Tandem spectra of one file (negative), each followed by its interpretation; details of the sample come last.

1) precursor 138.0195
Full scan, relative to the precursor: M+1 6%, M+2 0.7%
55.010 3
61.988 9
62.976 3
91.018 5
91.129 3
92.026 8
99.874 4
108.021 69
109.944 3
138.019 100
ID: Ion formula C6H4NO3-; adduct and structure open. Retention 21.5 min. Collision energy 35.

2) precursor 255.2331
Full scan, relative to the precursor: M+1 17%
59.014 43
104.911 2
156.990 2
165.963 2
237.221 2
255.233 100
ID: Ion C16H31O2-, likely [M-H]- of C16H32O2; structure open. Estimated probability 0.72. Retention 21.5 min. Collision energy 35.
Ranked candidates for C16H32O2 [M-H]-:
- tetradecan-2-yl acetate, CCCCCCCCCCCCC(C)OC(C)=O, p=0.05
- tetradecan-6-yl acetate, CCCCCCCCC(CCCCC)OC(C)=O, p=0.04
- tetradecan-7-yl acetate, CCCCCCCC(CCCCCC)OC(C)=O, p=0.04
- other, p=0.87

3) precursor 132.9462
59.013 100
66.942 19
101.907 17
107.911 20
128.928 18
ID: Likely inorganic or metal-containing ion. Estimated probability 0.65. Retention 21.5 min. Collision energy 35.

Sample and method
Organism or sample type: Vibrio cholerae
Acquired on: Thermo Fusion Orbitrap
Method: hilic neg
Strain: N16961 background
Material: bacterial cells
Sample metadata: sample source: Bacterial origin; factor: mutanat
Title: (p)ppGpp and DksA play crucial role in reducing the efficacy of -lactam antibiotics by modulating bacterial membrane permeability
